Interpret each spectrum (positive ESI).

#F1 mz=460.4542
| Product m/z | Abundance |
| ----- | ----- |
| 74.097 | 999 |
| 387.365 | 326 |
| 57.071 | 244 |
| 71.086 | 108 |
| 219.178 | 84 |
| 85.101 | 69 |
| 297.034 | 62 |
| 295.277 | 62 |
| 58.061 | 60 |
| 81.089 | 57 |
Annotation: By mass alone: 85.101 C6H13+, 71.086 C5H11+. No confident formula. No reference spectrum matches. Observed at 7.0 min.

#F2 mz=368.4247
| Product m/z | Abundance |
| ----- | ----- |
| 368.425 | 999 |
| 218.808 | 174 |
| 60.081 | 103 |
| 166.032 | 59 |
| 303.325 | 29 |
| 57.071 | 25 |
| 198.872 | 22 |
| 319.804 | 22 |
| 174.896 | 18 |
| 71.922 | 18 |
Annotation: Ion formula probably C25H54N+. Observed at 6.3 min.

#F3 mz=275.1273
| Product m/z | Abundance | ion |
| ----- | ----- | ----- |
| 105.034 | 999 | C7H5O+ |
| 215.107 | 203 | C14H15O2+ |
| 219.818 | 174 |  |
| 243.103 | 119 | C15H15O3+ |
| 169.102 | 100 | C13H13+ |
| 155.070 | 95 | C8H11O3+ |
| 197.096 | 80 | C14H13O+ |
| 171.116 | 67 | C13H15+ |
| 187.112 | 60 | C13H15O+ |
| 173.059 | 37 |  |
| 143.085 | 37 |  |
| 131.175 | 28 |  |
| 120.082 | 28 |  |
Annotation: Likely formula C16H18O4 ([M+H]+, ion C16H19O4+). Observed at 5.0 min.
Chance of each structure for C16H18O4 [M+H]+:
7% COC(=O)C1(CCC(=O)c2ccccc2)CCCC1=O
4% COC(=O)C1(CC(=O)c2ccccc2)CCCCC1=O (in silico)
3% COC(=O)C1CCCCC1C(=O)C(=O)c1ccccc1
86% other

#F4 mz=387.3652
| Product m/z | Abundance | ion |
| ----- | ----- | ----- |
| 57.071 | 999 | C4H9+ |
| 71.086 | 606 | C5H11+ |
| 387.366 | 467 | C24H51OS+ (precursor) |
| 85.102 | 265 | C6H13+ |
| 219.177 | 91 | C12H27OS+ |
| 303.334 | 46 |  |
| 83.086 | 43 | C6H11+ |
| 69.070 | 39 |  |
| 159.020 | 31 |  |
| 227.088 | 30 |  |
| 247.771 | 30 |  |
| 257.039 | 29 |  |
Annotation: Ion formula probably C24H51OS+. Observed at 7.0 min.
Chance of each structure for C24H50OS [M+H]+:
46% 1-dodecylsulfinyldodecane, CCCCCCCCCCCCS(=O)CCCCCCCCCCCC
54% other

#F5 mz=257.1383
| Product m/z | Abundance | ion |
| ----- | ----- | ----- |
| 109.102 | 999 | C8H13+ |
| 137.096 | 839 | C9H13O+ |
| 169.122 | 839 | C10H17O2+ |
| 217.897 | 691 |  |
| 119.086 | 160 | C9H11+ |
| 95.086 | 146 | C7H11+ |
| 165.091 | 135 | C10H13O2+ |
| 67.054 | 74 | C5H7+ |
| 81.071 | 60 | C6H9+ |
| 60.997 | 57 |  |
Annotation: Likely formula C13H20O5 ([M+H]+, ion C13H21O5+). Observed at 4.5 min.

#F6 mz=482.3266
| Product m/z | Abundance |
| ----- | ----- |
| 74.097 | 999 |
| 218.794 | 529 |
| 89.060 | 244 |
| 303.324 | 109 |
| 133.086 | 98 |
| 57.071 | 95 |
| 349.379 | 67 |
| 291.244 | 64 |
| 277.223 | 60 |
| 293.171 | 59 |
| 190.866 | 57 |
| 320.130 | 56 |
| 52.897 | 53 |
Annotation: By mass alone: 133.086 C6H13O3+, 89.060 C4H9O2+, 74.097 C4H12N+. Possible markers: 89.060 (polyethylene glycol unit). No confident formula. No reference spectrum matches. Observed at 6.1 min.

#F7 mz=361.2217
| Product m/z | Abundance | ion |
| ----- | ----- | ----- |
| 129.091 | 999 | C7H13O2+ |
| 69.071 | 431 | C5H9+ |
| 111.044 | 236 | C6H7O2+ |
| 129.054 | 201 | C6H9O3+ |
| 101.060 | 177 | C5H9O2+ |
| 147.065 | 116 | C6H11O4+ |
| 215.127 | 112 |  |
| 55.055 | 69 | C4H7+ |
| 314.046 | 60 |  |
| 321.080 | 59 |  |
| 98.862 | 57 |  |
| 330.000 | 56 |  |
Annotation: Ion formula probably C18H33O7+. Observed at 4.8 min.
Chance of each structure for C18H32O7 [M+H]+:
11% CC(=O)OCC(C)(C)COC(=O)CCCCC(=O)OCC(C)(C)CO (in silico)
89% other

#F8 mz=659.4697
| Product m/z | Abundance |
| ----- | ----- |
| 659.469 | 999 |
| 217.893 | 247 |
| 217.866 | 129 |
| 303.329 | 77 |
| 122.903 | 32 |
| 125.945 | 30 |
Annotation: Ion formula C34H68NaO10+; adduct and structure open. Another ion of the same compound would help confirm this. Observed at 6.4 min.

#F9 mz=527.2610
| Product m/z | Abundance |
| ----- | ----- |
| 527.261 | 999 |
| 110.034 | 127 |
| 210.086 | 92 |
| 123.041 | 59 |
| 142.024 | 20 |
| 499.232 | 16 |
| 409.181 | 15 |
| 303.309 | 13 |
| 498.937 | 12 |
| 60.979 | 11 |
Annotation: Mass differences fit C2H4 to 499.232. Ranked ion formulas (unconfirmed): C28H40NaO8+ (score 0.58, explains 72%). Top candidate: [M+Na]+ of C28H40O8. Under C28H40NaO8+: peaks explained: 499.232 C26H36NaO8+, 123.041 C5H8NaO2+. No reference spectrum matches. Observed at 5.9 min.

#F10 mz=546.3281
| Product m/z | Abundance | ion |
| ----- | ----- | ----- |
| 70.066 | 999 | C4H8N+ |
| 263.139 | 446 | C14H19N2O3+ |
| 185.165 | 171 | C10H21N2O+ |
| 86.097 | 171 | C5H12N+ |
| 213.160 | 110 | C11H21N2O2+ |
| 229.154 | 90 |  |
| 72.082 | 88 | C4H10N+ |
| 141.102 | 86 | C7H13N2O+ |
| 221.839 | 84 |  |
| 120.081 | 80 | C8H10N+ |
| 169.097 | 79 | C8H13N2O2+ |
| 334.175 | 55 |  |
| 217.133 | 50 | C13H17N2O+ |
| 183.149 | 38 |  |
| 496.680 | 23 |  |
| 166.087 | 21 |  |
| 231.957 | 20 |  |
Annotation: Likely formula C28H43N5O6 ([M+H]+, ion C28H44N5O6+). Likely class: Polypeptides. Observed at 2.6 min.

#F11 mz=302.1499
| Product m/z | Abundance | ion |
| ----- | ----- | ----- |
| 159.092 | 999 | C10H11N2+ |
| 86.097 | 774 | C5H12N+ |
| 143.118 | 502 | C7H15N2O+ |
| 70.066 | 386 | C4H8N+ |
| 130.065 | 340 | C9H8N+ |
| 170.060 | 267 | C11H8NO+ |
| 285.124 | 234 | C16H17N2O3+ |
| 132.081 | 208 | C9H10N+ |
| 116.071 | 183 | C5H10NO2+ |
| 114.055 | 176 | C5H8NO2+ |
| 144.081 | 122 | C10H10N+ |
| 132.102 | 66 | C6H14NO2+ |
| 171.112 | 59 |  |
| 257.127 | 58 |  |
| 172.075 | 50 | C11H10NO+ |
| 75.056 | 48 | C2H7N2O+ |
| 171.076 | 47 | C7H11N2O3+ |
| 72.081 | 42 | C4H10N+ |
Annotation: Likely trp-pro, NC(Cc1c[nH]c2ccccc12)C(=O)N1CCCC1C(=O)O or a close isomer (C16H19N3O3, [M+H]+). Observed at 1.6 min.
Chance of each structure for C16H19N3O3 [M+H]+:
79% trp-pro, NC(Cc1c[nH]c2ccccc12)C(=O)N1CCCC1C(=O)O
21% other

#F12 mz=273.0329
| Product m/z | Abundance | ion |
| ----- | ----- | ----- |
| 144.044 | 999 | C9H6NO+ |
| 129.996 | 217 | C4H4NO2S+ |
| 273.033 | 104 | C13H9N2O3S+ (precursor) |
| 112.085 | 31 |  |
| 260.824 | 29 |  |
| 111.985 | 28 |  |
| 174.929 | 27 |  |
Annotation: [M+H]+ of C13H8N2O3S, probably Indolokine A5, O=C(O)c1csc(C(=O)c2c[nH]c3ccccc23)n1. Likely class: Indoles and derivatives. Observed at 4.0 min.
Chance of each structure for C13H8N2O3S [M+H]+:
73% Indolokine A5, O=C(O)c1csc(C(=O)c2c[nH]c3ccccc23)n1
3% 1H-indole-3-carbonyl 1,3-thiazole-4-carboxylate, O=C(OC(=O)c1c[nH]c2ccccc12)c1cscn1
24% other

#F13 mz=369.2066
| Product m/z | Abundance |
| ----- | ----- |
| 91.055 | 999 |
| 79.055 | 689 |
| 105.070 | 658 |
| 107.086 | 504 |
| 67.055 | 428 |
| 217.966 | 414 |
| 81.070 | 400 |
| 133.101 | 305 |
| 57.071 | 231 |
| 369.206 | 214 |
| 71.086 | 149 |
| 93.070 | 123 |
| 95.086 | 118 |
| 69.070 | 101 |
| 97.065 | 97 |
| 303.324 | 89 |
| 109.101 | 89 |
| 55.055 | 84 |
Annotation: By mass alone: 133.101 C10H13+, 109.101 C8H13+, 107.086 C8H11+, 105.070 C8H9+, 97.065 C6H9O+, 95.086 C7H11+, 93.070 C7H9+, 91.055 C7H7+, 81.070 C6H9+, 79.055 C6H7+, 71.086 C5H11+, 69.070 C5H9+. Possible markers: 91.055 (benzyl or tropylium). Ranked ion formulas (unconfirmed): C23H29O4+ (score 0.39, explains 73%). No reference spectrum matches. Observed at 6.1 min.

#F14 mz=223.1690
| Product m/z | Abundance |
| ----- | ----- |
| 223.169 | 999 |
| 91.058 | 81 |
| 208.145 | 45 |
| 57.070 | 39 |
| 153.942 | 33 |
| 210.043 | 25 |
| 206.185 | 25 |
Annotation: Ion formula probably C14H23O2+. Observed at 5.5 min.

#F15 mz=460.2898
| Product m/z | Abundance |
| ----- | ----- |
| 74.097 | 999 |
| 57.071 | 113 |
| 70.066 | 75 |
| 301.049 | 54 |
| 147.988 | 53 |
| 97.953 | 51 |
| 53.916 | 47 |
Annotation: By mass alone: 74.097 C4H12N+, 70.066 C4H8N+. Ranked ion formulas (unconfirmed): C23H42NO8+ (score 0.55, explains 60%). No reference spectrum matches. Observed at 5.1 min.

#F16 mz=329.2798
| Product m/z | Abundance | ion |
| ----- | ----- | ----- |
| 84.081 | 999 | C5H10N+ |
| 129.102 | 558 | C6H13N2O+ |
| 130.086 | 455 | C6H12NO2+ |
| 147.113 | 266 | C6H15N2O2+ |
| 329.280 | 166 | C18H37N2O3+ (precursor) |
| 57.071 | 70 | C4H9+ |
| 95.086 | 50 | C7H11+ |
| 303.335 | 42 |  |
| 71.086 | 36 |  |
| 109.101 | 27 |  |
| 266.247 | 23 |  |
| 293.257 | 21 |  |
| 101.108 | 20 |  |
Annotation: [M+H]+ of C18H36N2O3; a weak lead is Lauroyl Lysine, CCCCCCCCCCCC(=O)NCCCCC(N)C(=O)O or something close to it. Observed at 4.1 min.
Chance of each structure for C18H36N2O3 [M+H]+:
62% Lauroyl Lysine, CCCCCCCCCCCC(=O)NCCCCC(N)C(=O)O
10% Lys-C12:0, CCCCCCCCCCCC(=O)NC(CCCCN)C(=O)O
28% other

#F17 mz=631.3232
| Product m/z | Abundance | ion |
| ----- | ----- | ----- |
| 631.324 | 999 | C36H48NaO8+ (precursor) |
| 110.034 | 178 |  |
| 210.085 | 121 |  |
| 123.042 | 95 | C5H8NaO2+ |
| 86.991 | 49 |  |
| 166.995 | 48 | C5H4NaO5+ |
| 595.983 | 48 |  |
| 254.837 | 48 |  |
| 204.813 | 47 |  |
| 235.988 | 46 |  |
| 168.057 | 43 | C12H8O+• |
Annotation: Ion formula probably C36H48NaO8+. Observed at 6.2 min.

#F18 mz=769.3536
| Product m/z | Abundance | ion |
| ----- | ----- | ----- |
| 769.353 | 999 | C39H50N6NaO9+ (precursor) |
| 672.299 | 329 |  |
| 70.066 | 293 | C4H8N+ |
| 509.237 | 262 |  |
| 626.293 | 248 | C30H43N4NaO9+• |
| 412.183 | 119 |  |
| 301.115 | 116 | C11H17N4O6+ |
| 218.805 | 111 |  |
| 366.180 | 74 | C19H25N3NaO3+ |
| 86.097 | 61 | C5H12N+ |
| 280.106 | 60 | C14H15N3NaO2+ |
| 253.094 | 52 |  |
| 138.052 | 49 | C5H9NNaO2+ |
| 218.831 | 47 |  |
| 398.169 | 46 | C19H25N3NaO5+ |
| 204.063 | 44 | C9H11NNaO3+ |
| 508.250 | 40 | C33H34NO4+ |
| 120.081 | 40 | C8H10N+ |
Annotation: Likely formula C39H50N6O9 ([M+Na]+, ion C39H50N6NaO9+). Observed at 3.7 min.

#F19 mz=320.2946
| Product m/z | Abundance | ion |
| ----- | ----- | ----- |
| 320.295 | 999 | C21H38NO+ (precursor) |
| 91.055 | 619 | C7H7+ |
| 58.066 | 543 | C3H8N+ |
| 72.081 | 124 | C4H10N+ |
| 212.236 | 63 |  |
| 200.975 | 49 |  |
| 110.134 | 43 |  |
Annotation: Likely formula C21H38NO ([M]+, ion C21H38NO+). Observed at 4.4 min.
Chance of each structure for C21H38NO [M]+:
30% benzyl-(2-hydroxydodecyl)-dimethylazanium, CCCCCCCCCCC(O)C[N+](C)(C)Cc1ccccc1
6% benzyl-(3-hydroxydodecyl)-dimethylazanium, CCCCCCCCCC(O)CC[N+](C)(C)Cc1ccccc1
64% other

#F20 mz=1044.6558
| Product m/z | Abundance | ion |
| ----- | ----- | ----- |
| 1044.656 | 999 | C52H91N7NaO13+ (precursor) |
| 320.231 | 161 | C16H31N3NaO2+ |
| 391.265 | 152 | C14H36N6NaO5+ |
| 481.264 | 138 |  |
| 931.573 | 112 | C46H80N6NaO12+ |
| 707.434 | 107 |  |
| 728.490 | 103 |  |
| 594.349 | 100 |  |
| 463.255 | 82 |  |
| 800.482 | 68 | C42H66N5O10+ |
| 657.456 | 61 |  |
| 818.485 | 57 | C35H69N7NaO13+ |
| 558.386 | 41 |  |
| 365.255 | 40 |  |
| 116.070 | 39 |  |
| 366.239 | 34 |  |
| 375.273 | 33 |  |
| 972.673 | 31 |  |
Annotation: [M+Na]+ of C52H91N7O13; a weak lead is CC(C)CCCCCCCCCC1CC(=O)NC(CC(=O)O)C(=O)NC(CC(C)C)C(=O)NC(CC(C)C)C(=O)NC(C(C)C)C(=O)NC(C(C)C)C(=O)NC(CCC(=O)O)C(=O)NC(CC(C)C)C(=O)O1 or something close to it. Observed at 6.2 min.
Chance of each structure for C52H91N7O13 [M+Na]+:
7% CCC(C)CCCCCCCC1CC(=O)NC(CCC(=O)O)C(=O)NC(CC(C)C)C(=O)NC(CC(C)C)C(=O)NC(C(C)C)C(=O)NC(CC(=O)O)C(=O)NC(CC(C)C)C(=O)NC(CC(C)C)C(=O)O1
5% CCC(C)C1NC(=O)C(CC(C)C)NC(=O)C(CC(=O)O)NC(=O)C(C(C)C)NC(=O)C(CC(C)C)NC(=O)C(CC(C)C)NC(=O)C(CCC(=O)O)NC(=O)CC(CCCCCCCCC(C)C)OC1=O
4% Surfactin B, CC(C)CCCCCCCCC1CC(=O)NC(CCC(=O)O)C(=O)NC(CC(C)C)C(=O)NC(CC(C)C)C(=O)NC(C(C)C)C(=O)NC(CC(=O)O)C(=O)NC(CC(C)C)C(=O)NC(CC(C)C)C(=O)O1
3% CC(C)CCCCCCCCCC1CC(=O)NC(CC(=O)O)C(=O)NC(CC(C)C)C(=O)NC(CC(C)C)C(=O)NC(C(C)C)C(=O)NC(C(C)C)C(=O)NC(CCC(=O)O)C(=O)NC(CC(C)C)C(=O)O1
81% other

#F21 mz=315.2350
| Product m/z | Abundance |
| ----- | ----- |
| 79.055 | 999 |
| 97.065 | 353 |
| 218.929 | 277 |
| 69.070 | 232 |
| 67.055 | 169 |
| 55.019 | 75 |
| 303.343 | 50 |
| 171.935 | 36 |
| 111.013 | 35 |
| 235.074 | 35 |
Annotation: Ranked ion formulas (unconfirmed): C18H35O2S+ (score 0.78, explains 61%). Top candidate: [M+H]+ of C18H34O2S. Under C18H35O2S+: fragments: 97.065 C6H9O+, 79.055 C6H7+, 69.070 C5H9+, 67.055 C5H7+, 55.019 C3H3O+. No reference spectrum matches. Observed at 5.9 min.

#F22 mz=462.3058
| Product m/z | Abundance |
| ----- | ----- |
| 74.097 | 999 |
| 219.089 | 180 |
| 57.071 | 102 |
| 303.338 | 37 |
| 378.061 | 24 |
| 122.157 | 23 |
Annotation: By mass alone: 74.097 C4H12N+. Ranked ion formulas (unconfirmed): C23H44NO8+ (score 0.41, explains 64%). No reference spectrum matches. Observed at 5.3 min.

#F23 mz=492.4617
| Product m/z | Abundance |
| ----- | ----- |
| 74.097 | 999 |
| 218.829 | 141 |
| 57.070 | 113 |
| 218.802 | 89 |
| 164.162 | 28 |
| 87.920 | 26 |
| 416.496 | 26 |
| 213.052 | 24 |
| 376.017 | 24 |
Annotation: By mass alone: 74.097 C4H12N+, 57.070 C4H9+. No confident formula. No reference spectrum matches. Observed at 6.4 min.

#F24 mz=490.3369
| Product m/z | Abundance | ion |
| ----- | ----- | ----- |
| 74.097 | 999 | C4H12N+ |
| 57.071 | 155 | C4H9+ |
| 315.994 | 77 |  |
| 167.192 | 74 |  |
| 162.920 | 74 |  |
| 51.070 | 65 |  |
| 60.897 | 57 |  |
| 70.066 | 55 | C4H8N+ |
Annotation: Ion formula probably C25H48NO8+. Another ion of the same compound would help confirm this. Observed at 5.7 min.

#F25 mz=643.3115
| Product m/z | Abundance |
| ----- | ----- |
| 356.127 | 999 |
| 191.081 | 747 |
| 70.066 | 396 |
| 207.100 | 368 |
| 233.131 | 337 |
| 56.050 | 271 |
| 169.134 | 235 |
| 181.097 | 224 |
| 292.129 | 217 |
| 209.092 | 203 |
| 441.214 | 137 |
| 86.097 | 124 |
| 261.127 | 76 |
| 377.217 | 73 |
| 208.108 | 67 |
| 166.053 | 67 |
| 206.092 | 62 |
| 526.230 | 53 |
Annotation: By mass alone: 169.134 C9H17N2O+, 86.097 C5H12N+. No confident formula. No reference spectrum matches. Observed at 2.6 min.

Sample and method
Organisms in the study include: Botrytis cinerea, Bacillus subtilis
Acquired on: Q Exactive HF
Method: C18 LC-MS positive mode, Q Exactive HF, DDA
Study: Botrytis-Bacillus - Interaction
Tags: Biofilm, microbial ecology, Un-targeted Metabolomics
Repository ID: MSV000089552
